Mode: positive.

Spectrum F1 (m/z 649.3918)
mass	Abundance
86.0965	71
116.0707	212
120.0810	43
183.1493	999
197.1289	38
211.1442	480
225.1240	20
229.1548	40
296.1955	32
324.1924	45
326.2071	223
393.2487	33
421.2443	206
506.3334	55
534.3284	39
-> Small ions: 116.0707 C5H10NO2+, 86.0965 C5H12N+. No formula scored well. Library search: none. Retention 183 s.

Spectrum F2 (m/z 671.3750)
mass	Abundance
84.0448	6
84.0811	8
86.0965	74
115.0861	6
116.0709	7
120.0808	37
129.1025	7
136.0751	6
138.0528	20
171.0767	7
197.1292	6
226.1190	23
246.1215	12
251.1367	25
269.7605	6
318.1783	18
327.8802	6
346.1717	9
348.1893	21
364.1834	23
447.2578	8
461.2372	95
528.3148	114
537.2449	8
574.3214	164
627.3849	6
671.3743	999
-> Small ions: 120.0808 C8H10N+, 86.0965 C5H12N+, 84.0811 C5H10N+. Commonly read as 120.0808 (phenylalanine immonium), 86.0965 (leucine or isoleucine immonium), though other structures fit. No formula scored well. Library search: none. Retention 183 s.

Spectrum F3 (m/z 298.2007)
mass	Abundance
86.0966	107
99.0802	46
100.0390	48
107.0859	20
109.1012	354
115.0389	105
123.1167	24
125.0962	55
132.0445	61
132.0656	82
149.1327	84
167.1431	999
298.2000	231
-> Tentative composition C16H28NO4+. Retention 190 s.
Annotated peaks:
m/z 298.2000 C16H28NO4+ precursor
m/z 167.1431 C11H19O+
m/z 149.1327 C11H17+
m/z 132.0656 C5H10NO3+
m/z 132.0445 C8H6NO+
m/z 125.0962 C8H13O+
m/z 115.0389 C5H7O3+
m/z 109.1012 C8H13+
m/z 100.0390 C4H6NO2+
m/z 99.0802 C6H11O+
m/z 86.0966 C5H12N+

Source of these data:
Sample origin: Homo sapiens
Instrument: Q Exactive
Extract: methanol-water (1:1)
Clinical group: no disease reported
Method: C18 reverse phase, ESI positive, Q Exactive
Material: tooth powder
Project: phase2 1000 teeth
Accession: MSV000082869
